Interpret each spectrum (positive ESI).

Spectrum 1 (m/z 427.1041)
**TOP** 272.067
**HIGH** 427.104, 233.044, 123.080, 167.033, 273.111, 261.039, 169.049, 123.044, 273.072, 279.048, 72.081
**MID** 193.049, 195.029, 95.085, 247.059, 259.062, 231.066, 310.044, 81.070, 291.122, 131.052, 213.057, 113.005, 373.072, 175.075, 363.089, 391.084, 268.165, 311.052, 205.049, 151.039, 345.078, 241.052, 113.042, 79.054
Likely formula C19H22O9S ([M+H]+, ion C19H23O9S+). (p = 0.78). RT = 3.7 min.
Ranked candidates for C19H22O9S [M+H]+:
- Cyclosulfoxicurvularin, CC1CCCC2C(C(=O)c3c(O)cc(O)cc3CC(=O)O1)C(O)(C(=O)O)C[S+]2[O-]: 0.11
- none of these: 0.89
Annotated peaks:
- 427.104 precursor
- 391.084 C19H19O7S+ (loss of 2 H2O)
- 373.072 C19H17O6S+ (loss of 3 H2O)
- 363.089 C18H19O6S+ (loss of CH2O2 + H2O)
- 345.078 C18H17O5S+ (loss of CH6O4)
- 291.122 C16H19O5+ (loss of C3H4O4S)
- 279.048 C13H11O7+ (loss of C6H12O2S)
- 273.111 C16H17O4+ (loss of C3H6O5S)
- 272.067 C15H12O5+•
- 261.039 C13H9O6+ (loss of C6H14O3S)
- 259.062 C11H15O5S+ (loss of C8H8O4)
- 247.059 C13H11O5+ (loss of C6H12O4S)
- 241.052 C11H13O4S+ (loss of C8H10O5)
- 233.044 C12H9O5+ (loss of C7H14O4S)
- 213.057 C10H13O3S+
- 205.049 C11H9O4+
- 195.029 C9H7O5+
- 193.049 C10H9O4+
- 175.075 C11H11O2+
- 169.049 C8H9O4+
- 167.033 C8H7O4+
- 151.039 C8H7O3+
- 131.052 C6H11OS+
- 123.080 C8H11O+
- 123.044 C7H7O2+
- 113.042 C6H9S+
- 113.005 C5H5OS+
- 95.085 C7H11+
- 81.070 C6H9+
- 79.054 C6H7+

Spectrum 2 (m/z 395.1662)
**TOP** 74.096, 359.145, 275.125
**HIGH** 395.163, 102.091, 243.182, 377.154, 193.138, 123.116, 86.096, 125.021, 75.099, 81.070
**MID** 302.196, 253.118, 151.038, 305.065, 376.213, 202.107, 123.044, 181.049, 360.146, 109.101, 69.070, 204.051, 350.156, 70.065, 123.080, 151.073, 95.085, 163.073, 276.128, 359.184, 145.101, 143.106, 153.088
Neutral losses: 2 H2O to 359.145. By mass alone: 145.101 C11H13+, 143.106 C8H15O2+, 123.116 C9H15+, 123.044 C7H7O2+, 109.101 C8H13+, 102.091 C5H12NO+, 95.085 C7H11+, 86.096 C5H12N+, 81.070 C6H9+, 74.096 C4H12N+, 70.065 C4H8N+, 69.070 C5H9+. RT = 3.6 min

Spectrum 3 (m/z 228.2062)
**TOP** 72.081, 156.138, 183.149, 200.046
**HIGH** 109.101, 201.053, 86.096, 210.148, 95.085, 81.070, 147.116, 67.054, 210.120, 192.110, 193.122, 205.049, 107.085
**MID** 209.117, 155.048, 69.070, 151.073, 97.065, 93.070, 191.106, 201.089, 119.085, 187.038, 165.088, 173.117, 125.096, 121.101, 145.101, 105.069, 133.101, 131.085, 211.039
Composition C12H26N3O+; not identified further. This scan alone may not settle the call. (p = 0.94). RT = 3.6 min.
Annotated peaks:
- 183.149 C10H19N2O+ (loss of C2H7N)
- 156.138 C9H18NO+ (loss of C3H8N2)
- 125.096 C8H13O+ (loss of C4H13N3)
- 121.101 C9H13+ (loss of C3H13N3O)
- 119.085 C9H11+ (loss of C3H15N3O)
- 109.101 C8H13+ (loss of C4H13N3O)
- 107.085 C8H11+ (loss of C4H15N3O)
- 105.069 C8H9+ (loss of C4H17N3O)
- 97.065 C6H9O+ (loss of C6H17N3)
- 95.085 C7H11+ (loss of C5H15N3O)
- 93.070 C7H9+ (loss of C5H17N3O)
- 86.096 C5H12N+ (loss of C7H14N2O)
- 81.070 C6H9+ (loss of C6H17N3O)
- 72.081 C4H10N+ (loss of C8H16N2O)
- 69.070 C5H9+ (loss of C7H17N3O)
- 67.054 C5H7+ (loss of C7H19N3O)

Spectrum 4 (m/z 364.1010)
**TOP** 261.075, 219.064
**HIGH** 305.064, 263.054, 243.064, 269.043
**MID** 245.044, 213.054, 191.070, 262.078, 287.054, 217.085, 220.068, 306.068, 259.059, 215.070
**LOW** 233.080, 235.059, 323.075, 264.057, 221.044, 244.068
Best ion formula, uncertain: C17H18NO8+. (p = 0.77). RT = 3.6 min.
Annotated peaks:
- 305.064 C15H13O7+ (loss of C2H5NO)
- 287.054 C15H11O6+ (loss of C2H7NO2)
- 269.043 C15H9O5+ (loss of C2H9NO3)
- 263.054 C13H11O6+ (loss of C4H7NO2)
- 261.075 C14H13O5+ (loss of C3H5NO3)
- 259.059 C14H11O5+ (loss of C3H7NO3)
- 245.044 C13H9O5+ (loss of C4H9NO3)
- 243.064 C14H11O4+ (loss of C3H7NO4)
- 219.064 C12H11O4+ (loss of C5H7NO4)
- 217.085 C13H13O3+ (loss of C4H5NO5)
- 215.070 C13H11O3+ (loss of C4H7NO5)
- 213.054 C13H9O3+ (loss of C4H9NO5)
- 191.070 C11H11O3+ (loss of C6H7NO5)

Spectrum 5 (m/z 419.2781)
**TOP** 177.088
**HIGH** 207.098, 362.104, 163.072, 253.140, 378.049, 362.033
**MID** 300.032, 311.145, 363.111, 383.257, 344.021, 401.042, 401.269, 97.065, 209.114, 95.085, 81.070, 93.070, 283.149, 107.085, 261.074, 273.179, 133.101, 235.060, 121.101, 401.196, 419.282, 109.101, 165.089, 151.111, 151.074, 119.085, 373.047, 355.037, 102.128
Best ion formula, uncertain: C25H39O5+. Much of the strong signal is not assigned to this ion. RT = 3.6 min

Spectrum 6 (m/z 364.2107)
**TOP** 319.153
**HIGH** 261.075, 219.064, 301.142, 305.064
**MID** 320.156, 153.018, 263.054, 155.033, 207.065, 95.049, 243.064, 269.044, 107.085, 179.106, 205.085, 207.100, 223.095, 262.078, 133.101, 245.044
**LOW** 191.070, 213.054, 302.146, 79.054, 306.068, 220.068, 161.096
Likely formula C20H26O5 ([M+NH4]+, ion C20H30NO5+). (p = 0.79). RT = 3.6 min.
Annotated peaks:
- 319.153 C18H23O5+ (loss of C2H7N)
- 301.142 C18H21O4+ (loss of C2H9NO)
- 219.064 C12H11O4+ (loss of C8H19NO)
- 207.100 C12H15O3+ (loss of C8H15NO2)
- 207.065 C11H11O4+ (loss of C9H19NO)
- 205.085 C12H13O3+ (loss of C8H17NO2)
- 179.106 C11H15O2+ (loss of C9H15NO3)
- 155.033 C7H7O4+
- 153.018 C7H5O4+
- 133.101 C10H13+
- 107.085 C8H11+
- 95.049 C6H7O+

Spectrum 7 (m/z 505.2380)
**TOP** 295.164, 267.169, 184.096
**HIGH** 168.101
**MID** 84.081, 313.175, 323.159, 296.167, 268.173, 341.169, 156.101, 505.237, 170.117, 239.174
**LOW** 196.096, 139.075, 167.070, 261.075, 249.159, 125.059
Tentative formulas, best first: C22H37N2O11+ 0.83. The first would be C22H36N2O11 as [M+H]+. Under C22H37N2O11+: main product ions: 341.169 C16H25N2O6+, 323.159 C16H23N2O5+, 313.175 C15H25N2O5+, 295.164 C15H23N2O4+, 267.169 C14H23N2O3+, 239.174 C13H23N2O2+, 184.096 C9H14NO3+, 170.117 C9H16NO2+, 168.101 C9H14NO2+, 156.101 C8H14NO2+, 84.081 C5H10N+. RT = 3.6 min

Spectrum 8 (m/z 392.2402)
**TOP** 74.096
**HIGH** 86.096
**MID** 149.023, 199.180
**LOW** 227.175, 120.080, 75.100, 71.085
By mass alone: 86.096 C5H12N+, 74.096 C4H12N+. RT = 3.7 min

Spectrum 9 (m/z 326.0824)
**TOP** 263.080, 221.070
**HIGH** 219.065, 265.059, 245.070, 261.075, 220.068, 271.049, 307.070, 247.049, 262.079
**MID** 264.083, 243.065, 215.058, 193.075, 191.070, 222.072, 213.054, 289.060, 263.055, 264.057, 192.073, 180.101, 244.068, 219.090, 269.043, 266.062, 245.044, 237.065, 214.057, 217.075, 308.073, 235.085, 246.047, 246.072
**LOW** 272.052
Probably not a sample metabolite as such: iron adduct ion, FeC9H24N3O4S+. (p = 0.72). RT = 3.6 min

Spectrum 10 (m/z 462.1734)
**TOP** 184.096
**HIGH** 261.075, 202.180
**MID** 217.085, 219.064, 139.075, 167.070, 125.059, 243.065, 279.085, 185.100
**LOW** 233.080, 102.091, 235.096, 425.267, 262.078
Likely formula C23H27NO9 ([M+H]+, ion C23H28NO9+). (p = 0.80). RT = 3.5 min.
Annotated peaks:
- 279.085 C14H15O6+ (loss of C9H13NO3)
- 261.075 C14H13O5+
- 243.065 C14H11O4+
- 219.064 C12H11O4+
- 217.085 C13H13O3+
- 184.096 C9H14NO3+
- 167.070 C9H11O3+
- 139.075 C8H11O2+
- 125.059 C7H9O2+

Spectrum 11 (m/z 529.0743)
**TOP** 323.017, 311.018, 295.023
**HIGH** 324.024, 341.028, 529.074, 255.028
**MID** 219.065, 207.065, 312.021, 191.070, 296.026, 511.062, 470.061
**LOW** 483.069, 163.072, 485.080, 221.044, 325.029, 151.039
Best ion formula, uncertain: C28H17O11+. Another ion of the same compound would help confirm this. (p = 0.56). RT = 3.6 min.
Annotated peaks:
- 529.074 precursor
- 341.028 C17H9O8+ (loss of C11H8O3)

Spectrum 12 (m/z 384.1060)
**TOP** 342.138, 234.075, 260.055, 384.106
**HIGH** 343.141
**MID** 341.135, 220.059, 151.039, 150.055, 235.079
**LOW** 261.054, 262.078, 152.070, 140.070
Likely formula C20H17NO7 ([M+H]+, ion C20H18NO7+). RT = 3.7 min

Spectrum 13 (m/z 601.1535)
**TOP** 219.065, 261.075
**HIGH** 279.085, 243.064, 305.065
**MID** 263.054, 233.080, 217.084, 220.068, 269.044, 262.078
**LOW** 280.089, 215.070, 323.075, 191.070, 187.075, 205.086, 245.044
Best ion formula, uncertain: C29H29O14+. (p = 0.80). RT = 3.6 min.
Annotated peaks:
- 305.065 C15H13O7+
- 279.085 C14H15O6+
- 269.044 C15H9O5+
- 263.054 C13H11O6+
- 261.075 C14H13O5+
- 243.064 C14H11O4+
- 233.080 C13H13O4+
- 219.065 C12H11O4+

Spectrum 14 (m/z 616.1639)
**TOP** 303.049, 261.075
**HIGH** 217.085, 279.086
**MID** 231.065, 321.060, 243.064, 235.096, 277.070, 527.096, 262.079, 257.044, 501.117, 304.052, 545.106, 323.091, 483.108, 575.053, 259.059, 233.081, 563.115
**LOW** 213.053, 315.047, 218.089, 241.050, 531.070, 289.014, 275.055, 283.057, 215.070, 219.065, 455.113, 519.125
Likely formula C29H26O14 ([M+NH4]+, ion C29H30NO14+). (p = 0.85). RT = 3.5 min.
Annotated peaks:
- 545.106 C29H21O11+ (loss of H9NO3)
- 527.096 C29H19O10+ (loss of H11NO4)
- 501.117 C28H21O9+ (loss of CH9NO5)
- 483.108 C28H19O8+ (loss of CH11NO6)
- 323.091 C19H15O5+
- 321.060 C15H13O8+
- 303.049 C15H11O7+
- 279.086 C14H15O6+
- 277.070 C14H13O6+
- 261.075 C14H13O5+
- 259.059 C14H11O5+
- 257.044 C14H9O5+
- 243.064 C14H11O4+
- 235.096 C13H15O4+
- 233.081 C13H13O4+
- 231.065 C13H11O4+
- 217.085 C13H13O3+

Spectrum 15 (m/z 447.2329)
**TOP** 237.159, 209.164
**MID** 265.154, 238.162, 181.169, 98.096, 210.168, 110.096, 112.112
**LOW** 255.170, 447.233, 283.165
By mass alone: 110.096 C7H12N+, 98.096 C6H12N+. Tentative formulas, best first: C20H35N2O9+ 0.35; C21H39N2O4S2+ 0.13. RT = 3.6 min

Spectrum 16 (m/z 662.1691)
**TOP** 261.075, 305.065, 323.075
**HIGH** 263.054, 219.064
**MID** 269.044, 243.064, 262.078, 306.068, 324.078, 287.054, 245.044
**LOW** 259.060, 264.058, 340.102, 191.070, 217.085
Best ion formula, uncertain: C30H32NO16+. Another ion of the same compound would help confirm this. (p = 0.69). RT = 3.6 min.
Annotated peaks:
- 323.075 C15H15O8+
- 305.065 C15H13O7+
- 287.054 C15H11O6+
- 269.044 C15H9O5+
- 263.054 C13H11O6+
- 261.075 C14H13O5+
- 245.044 C13H9O5+
- 243.064 C14H11O4+
- 219.064 C12H11O4+

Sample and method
Species: Alternaria
Instrument: Q Exactive
Run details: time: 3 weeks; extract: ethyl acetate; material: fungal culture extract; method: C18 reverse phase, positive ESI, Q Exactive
Study: Chemical and Genetic Fungal Diversity
Accession: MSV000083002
